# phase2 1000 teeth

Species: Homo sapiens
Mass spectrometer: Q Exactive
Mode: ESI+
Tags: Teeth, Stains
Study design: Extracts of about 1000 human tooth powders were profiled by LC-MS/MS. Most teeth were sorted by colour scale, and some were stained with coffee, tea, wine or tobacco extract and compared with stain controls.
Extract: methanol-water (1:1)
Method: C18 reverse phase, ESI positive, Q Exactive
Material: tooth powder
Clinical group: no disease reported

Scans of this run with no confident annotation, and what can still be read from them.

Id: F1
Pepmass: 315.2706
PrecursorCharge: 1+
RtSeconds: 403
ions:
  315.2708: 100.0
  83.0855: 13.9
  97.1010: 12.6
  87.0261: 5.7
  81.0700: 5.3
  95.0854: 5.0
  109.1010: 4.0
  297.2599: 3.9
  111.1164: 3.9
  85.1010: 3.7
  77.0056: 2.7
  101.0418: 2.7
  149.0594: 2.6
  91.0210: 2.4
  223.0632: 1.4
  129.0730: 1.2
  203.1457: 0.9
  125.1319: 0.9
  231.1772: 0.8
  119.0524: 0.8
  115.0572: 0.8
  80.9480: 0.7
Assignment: Likely formula C19H38OS ([M+H]+, ion C19H39OS+).
Peak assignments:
77.0056: C2H5OS+
81.0700: C6H9+
83.0855: C6H11+
85.1010: C6H13+
87.0261: C4H7S+
91.0210: C3H7OS+
95.0854: C7H11+
97.1010: C7H13+
101.0418: C5H9S+
109.1010: C8H13+
111.1164: C8H15+
115.0572: C6H11S+
119.0524: C5H11OS+
125.1319: C9H17+
129.0730: C7H13S+
203.1457: C11H23OS+
231.1772: C13H27OS+
297.2599: C19H37S+
315.2708: C19H39OS+ (precursor)

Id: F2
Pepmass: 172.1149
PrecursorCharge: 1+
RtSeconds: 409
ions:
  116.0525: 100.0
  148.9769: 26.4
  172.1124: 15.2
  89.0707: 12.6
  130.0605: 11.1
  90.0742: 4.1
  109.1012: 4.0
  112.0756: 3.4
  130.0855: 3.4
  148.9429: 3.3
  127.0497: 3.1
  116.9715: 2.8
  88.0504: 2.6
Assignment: Likely formula C9H17NS ([M+H]+, ion C9H18NS+).
Peak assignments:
116.0525: C5H10NS+
Possible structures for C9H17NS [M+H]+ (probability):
CC1=NC(CC(C)C)SC1C, p=0.09
CCC(C)CCCCN=C=S (in silico), p=0.03
other, p=0.88

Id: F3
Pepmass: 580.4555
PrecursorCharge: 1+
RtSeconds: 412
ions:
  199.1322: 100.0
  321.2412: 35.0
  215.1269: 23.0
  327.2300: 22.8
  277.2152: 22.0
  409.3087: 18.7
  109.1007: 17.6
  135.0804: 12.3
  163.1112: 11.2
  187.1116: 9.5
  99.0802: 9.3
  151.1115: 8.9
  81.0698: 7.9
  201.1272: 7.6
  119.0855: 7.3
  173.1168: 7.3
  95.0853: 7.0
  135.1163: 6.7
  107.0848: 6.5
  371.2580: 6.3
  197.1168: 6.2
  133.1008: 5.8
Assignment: Best ion formula, uncertain: C32H63NNaO6+. This ion alone may not settle the call.
Peak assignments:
81.0698: C6H9+
95.0853: C7H11+
99.0802: C6H11O+
107.0848: C8H11+
109.1007: C8H13+
119.0855: C9H11+
133.1008: C10H13+
135.0804: C9H11O+
135.1163: C10H15+
151.1115: C10H15O+
163.1112: C11H15O+
173.1168: C9H17O3+
187.1116: C13H15O+
197.1168: C11H17O3+
199.1322: C11H19O3+
201.1272: C14H17O+
215.1269: C11H19O4+
277.2152: C18H29O2+

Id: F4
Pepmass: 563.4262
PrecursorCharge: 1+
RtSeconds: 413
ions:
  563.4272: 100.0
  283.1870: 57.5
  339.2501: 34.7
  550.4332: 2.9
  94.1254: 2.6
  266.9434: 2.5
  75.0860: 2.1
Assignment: Best ion formula, uncertain: C32H60NaO6+.
Peak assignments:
283.1870: C14H28NaO4+
339.2501: C18H36NaO4+
563.4272: C32H60NaO6+ (precursor)

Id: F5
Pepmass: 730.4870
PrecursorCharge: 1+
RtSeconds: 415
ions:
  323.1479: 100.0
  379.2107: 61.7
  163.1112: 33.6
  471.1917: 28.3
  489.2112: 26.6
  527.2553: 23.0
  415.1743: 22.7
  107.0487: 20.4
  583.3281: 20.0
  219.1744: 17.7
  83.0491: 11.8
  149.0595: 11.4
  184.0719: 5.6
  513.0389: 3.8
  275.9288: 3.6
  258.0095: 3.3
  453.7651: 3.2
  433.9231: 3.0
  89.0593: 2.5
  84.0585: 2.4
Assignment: Likely formula C42H64O9 ([M+NH4]+, ion C42H68NO9+). Class: Benzene and substituted derivatives.
Peak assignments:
83.0491: C5H7O+
107.0487: C7H7O+
149.0595: C9H9O2+
163.1112: C11H15O+
219.1744: C15H23O+
323.1479: C17H23O6+
379.2107: C21H31O6+
415.1743: C23H27O7+
489.2112: C26H33O9+
Possible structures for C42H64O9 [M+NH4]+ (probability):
CCC(=O)OCC(CO)(COC(=O)CCc1cc(C(C)(C)C)c(O)c(C(C)(C)C)c1)COC(=O)CCc1cc(C(C)(C)C)c(O)c(C(C)(C)C)c1 (in silico), p=0.12
CC(C)(C)c1cc(CCC(=O)OCC(CO)(COCC2CO2)COC(=O)CCc2cc(C(C)(C)C)c(O)c(C(C)(C)C)c2)cc(C(C)(C)C)c1O (in silico), p=0.08
other, p=0.80

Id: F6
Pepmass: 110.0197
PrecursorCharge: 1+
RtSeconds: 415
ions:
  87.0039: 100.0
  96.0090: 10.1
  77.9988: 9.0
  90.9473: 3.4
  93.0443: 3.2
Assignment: Probably not a sample metabolite as such: magnesium adduct ion, MgC2H4N3O+.

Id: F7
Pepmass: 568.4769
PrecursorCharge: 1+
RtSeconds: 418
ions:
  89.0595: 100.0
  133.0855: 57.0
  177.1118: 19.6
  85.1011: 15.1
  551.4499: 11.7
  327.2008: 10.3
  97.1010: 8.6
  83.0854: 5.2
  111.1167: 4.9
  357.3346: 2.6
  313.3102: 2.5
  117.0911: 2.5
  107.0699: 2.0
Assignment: Tentatively CCCCCCCCCCCCCCCCOCCOCCOCCOCCOCCOCCOCCO or a related isomer (C30H62O8, [M+NH4]+). Class: Organooxygen compounds.
Peak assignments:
83.0854: C6H11+
85.1011: C6H13+
97.1010: C7H13+
111.1167: C8H15+
327.2008: C14H31O8+
551.4499: C30H63O8+
Possible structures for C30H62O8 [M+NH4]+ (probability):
CCCCCCCCCCCCCCCCOCCOCCOCCOCCOCCOCCOCCO, p=0.70
other, p=0.30

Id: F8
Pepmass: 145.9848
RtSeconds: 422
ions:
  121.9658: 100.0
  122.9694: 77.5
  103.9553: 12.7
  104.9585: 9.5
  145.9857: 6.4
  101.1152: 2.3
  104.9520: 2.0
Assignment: Reads as inorganic or metal-containing ion.

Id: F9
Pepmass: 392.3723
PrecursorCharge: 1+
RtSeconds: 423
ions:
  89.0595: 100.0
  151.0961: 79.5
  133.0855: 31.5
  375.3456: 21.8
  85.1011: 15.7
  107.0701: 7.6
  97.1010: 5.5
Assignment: [M+NH4]+ of C22H46O4; probably 2-[2-(2-hexadecoxyethoxy)ethoxy]ethanol, CCCCCCCCCCCCCCCCOCCOCCOCCO or a near isomer. Class: Organooxygen compounds.
Peak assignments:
85.1011: C6H13+
97.1010: C7H13+
107.0701: C4H11O3+
151.0961: C6H15O4+
375.3456: C22H47O4+
Possible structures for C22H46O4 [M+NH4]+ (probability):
2-[2-(2-hexadecoxyethoxy)ethoxy]ethanol, CCCCCCCCCCCCCCCCOCCOCCOCCO, p=0.71
other, p=0.29

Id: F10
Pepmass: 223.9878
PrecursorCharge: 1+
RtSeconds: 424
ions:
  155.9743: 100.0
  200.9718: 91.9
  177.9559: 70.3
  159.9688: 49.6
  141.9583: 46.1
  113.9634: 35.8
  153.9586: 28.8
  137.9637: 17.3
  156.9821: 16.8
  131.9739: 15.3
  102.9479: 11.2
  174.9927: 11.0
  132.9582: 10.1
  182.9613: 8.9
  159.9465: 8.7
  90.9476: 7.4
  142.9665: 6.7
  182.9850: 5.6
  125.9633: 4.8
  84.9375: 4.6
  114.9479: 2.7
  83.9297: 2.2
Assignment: Reads as inorganic or metal-containing ion.

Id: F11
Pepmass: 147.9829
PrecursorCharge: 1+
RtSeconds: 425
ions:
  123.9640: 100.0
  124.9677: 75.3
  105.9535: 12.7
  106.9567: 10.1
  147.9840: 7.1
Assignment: Reads as inorganic or metal-containing ion.

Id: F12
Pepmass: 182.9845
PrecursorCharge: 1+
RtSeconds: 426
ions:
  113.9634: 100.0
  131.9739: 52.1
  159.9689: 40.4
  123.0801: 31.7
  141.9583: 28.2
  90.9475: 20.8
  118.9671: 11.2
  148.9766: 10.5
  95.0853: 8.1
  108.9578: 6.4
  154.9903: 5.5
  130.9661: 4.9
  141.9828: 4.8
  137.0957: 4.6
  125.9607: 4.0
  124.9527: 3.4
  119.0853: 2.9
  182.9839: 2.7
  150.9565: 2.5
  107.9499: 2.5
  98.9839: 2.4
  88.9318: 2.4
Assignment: Reads as inorganic or metal-containing ion.

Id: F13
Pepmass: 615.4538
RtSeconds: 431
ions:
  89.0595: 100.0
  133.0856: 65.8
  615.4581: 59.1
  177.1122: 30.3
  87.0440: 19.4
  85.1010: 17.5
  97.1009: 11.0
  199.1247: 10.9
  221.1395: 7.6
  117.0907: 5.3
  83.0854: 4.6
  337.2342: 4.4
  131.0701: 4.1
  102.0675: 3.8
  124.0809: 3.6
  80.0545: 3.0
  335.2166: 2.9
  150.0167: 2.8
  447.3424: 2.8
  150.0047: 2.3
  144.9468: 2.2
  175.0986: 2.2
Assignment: Small ions: 133.0856 C6H13O3+, 117.0907 C6H13O2+, 97.1009 C7H13+, 89.0595 C4H9O2+, 87.0440 C4H7O2+, 85.1010 C6H13+.

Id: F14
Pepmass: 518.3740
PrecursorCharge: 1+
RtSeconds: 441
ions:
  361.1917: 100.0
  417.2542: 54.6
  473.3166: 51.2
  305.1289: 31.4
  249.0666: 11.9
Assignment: Precursor loses C2H7N to 473.3166. Tentative formulas, best first: C31H53NO3P+ 0.27.

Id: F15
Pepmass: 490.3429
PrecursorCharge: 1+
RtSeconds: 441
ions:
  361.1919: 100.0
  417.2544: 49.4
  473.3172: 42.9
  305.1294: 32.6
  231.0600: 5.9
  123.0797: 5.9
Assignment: Best ion formula, uncertain: C29H49NO3P+. Class: Benzene and substituted derivatives.
Peak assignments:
305.1294: C17H22O3P+
361.1919: C21H30O3P+
417.2544: C25H38O3P+
473.3172: C29H46O3P+
Possible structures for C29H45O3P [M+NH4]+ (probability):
bis(2,4-ditert-butylphenyl) methyl phosphite, COP(Oc1ccc(C(C)(C)C)cc1C(C)(C)C)Oc1ccc(C(C)(C)C)cc1C(C)(C)C, p=0.30
CC(C)(C)c1ccc(OP(C)(=O)Oc2ccc(C(C)(C)C)cc2C(C)(C)C)c(C(C)(C)C)c1, p=0.11
other, p=0.59

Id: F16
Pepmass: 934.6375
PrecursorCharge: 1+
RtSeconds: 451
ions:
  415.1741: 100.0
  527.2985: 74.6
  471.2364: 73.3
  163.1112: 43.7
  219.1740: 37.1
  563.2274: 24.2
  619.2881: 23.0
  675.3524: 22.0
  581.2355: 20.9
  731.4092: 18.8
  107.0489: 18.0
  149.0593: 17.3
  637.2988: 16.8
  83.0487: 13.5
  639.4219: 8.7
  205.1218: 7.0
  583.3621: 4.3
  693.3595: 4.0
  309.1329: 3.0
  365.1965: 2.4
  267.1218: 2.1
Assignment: Likely CC(C)(C)c1cc(CCC(=O)OCC(CO)(COC(=O)CCc2cc(C(C)(C)C)c(O)c(C(C)(C)C)c2)COC(=O)CCc2cc(C(C)(C)C)c(O)c(C(C)(C)C)c2)cc(C(C)(C)C)c1O (C56H84O10, [M+NH4]+).
Peak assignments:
83.0487: C5H7O+
107.0489: C7H7O+ hydroxybenzyl
149.0593: C9H9O2+
163.1112: C11H15O+
205.1218: C13H17O2+
219.1740: C15H23O+ from *Cc1cc(C(C)(C)C)c(O)c(C(C)(C)C)c1
415.1741: C23H27O7+
471.2364: C27H35O7+
527.2985: C31H43O7+
581.2355: C32H37O10+
583.3621: C35H51O7+
637.2988: C36H45O10+
639.4219: C39H59O7+
693.3595: C40H53O10+
Possible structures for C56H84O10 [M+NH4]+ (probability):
CC(C)(C)c1cc(CCC(=O)OCC(CO)(COC(=O)CCc2cc(C(C)(C)C)c(O)c(C(C)(C)C)c2)COC(=O)CCc2cc(C(C)(C)C)c(O)c(C(C)(C)C)c2)cc(C(C)(C)C)c1O, p=0.74
other, p=0.26

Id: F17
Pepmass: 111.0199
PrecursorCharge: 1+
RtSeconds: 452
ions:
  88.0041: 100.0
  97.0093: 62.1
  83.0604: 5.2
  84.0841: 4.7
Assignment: Best ion formula, uncertain: C2H8O3P+. This scan alone may not settle the call.

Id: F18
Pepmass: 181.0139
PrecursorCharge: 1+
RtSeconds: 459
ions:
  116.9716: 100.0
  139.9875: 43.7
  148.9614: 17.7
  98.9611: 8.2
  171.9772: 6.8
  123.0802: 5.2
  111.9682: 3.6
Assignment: Reads as inorganic or metal-containing ion.

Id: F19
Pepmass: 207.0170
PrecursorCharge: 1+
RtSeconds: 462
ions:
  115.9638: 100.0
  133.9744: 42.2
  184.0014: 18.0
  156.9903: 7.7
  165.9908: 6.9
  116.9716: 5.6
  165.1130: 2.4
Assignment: Reads as inorganic or metal-containing ion. This scan alone may not settle the call.

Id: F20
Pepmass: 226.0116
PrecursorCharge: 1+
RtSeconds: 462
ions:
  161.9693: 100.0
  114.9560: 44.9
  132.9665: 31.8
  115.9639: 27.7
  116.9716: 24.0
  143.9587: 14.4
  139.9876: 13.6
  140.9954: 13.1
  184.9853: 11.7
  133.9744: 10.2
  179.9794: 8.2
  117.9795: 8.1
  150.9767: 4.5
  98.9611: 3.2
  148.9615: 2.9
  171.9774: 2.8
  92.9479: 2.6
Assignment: Reads as inorganic or metal-containing ion.

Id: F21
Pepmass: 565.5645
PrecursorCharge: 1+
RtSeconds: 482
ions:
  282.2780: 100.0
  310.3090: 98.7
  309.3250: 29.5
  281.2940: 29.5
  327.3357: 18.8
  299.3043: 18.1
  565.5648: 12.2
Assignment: [M+H]+ of C36H72N2O2; probably N-[2-(hexadecanoylamino)ethyl]octadecanamide, CCCCCCCCCCCCCCCCCC(=O)NCCNC(=O)CCCCCCCCCCCCCCC or a near isomer. Class: Fatty Acyls.
Peak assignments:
281.2940: C18H37N2+
282.2780: C18H36NO+
299.3043: C18H39N2O+
309.3250: C20H41N2+
310.3090: C20H40NO+
327.3357: C20H43N2O+
565.5648: C36H73N2O2+ (precursor)
Possible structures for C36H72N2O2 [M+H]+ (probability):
N-[2-(hexadecanoylamino)ethyl]octadecanamide, CCCCCCCCCCCCCCCCCC(=O)NCCNC(=O)CCCCCCCCCCCCCCC, p=0.73
other, p=0.27

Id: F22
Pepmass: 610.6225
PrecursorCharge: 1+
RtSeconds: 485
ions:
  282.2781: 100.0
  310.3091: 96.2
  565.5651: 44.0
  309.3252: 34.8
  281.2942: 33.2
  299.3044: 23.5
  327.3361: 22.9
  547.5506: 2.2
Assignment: Precursor loses C2H7N to 565.5651. Tentative formulas, best first: C38H80N3O2+ 0.85. If right, neutral C38H79N3O2, [M+H]+. Under C38H80N3O2+: main product ions: 565.5651 C36H73N2O2+, 327.3361 C20H43N2O+, 310.3091 C20H40NO+, 309.3252 C20H41N2+, 299.3044 C18H39N2O+, 282.2781 C18H36NO+, 281.2942 C18H37N2+.
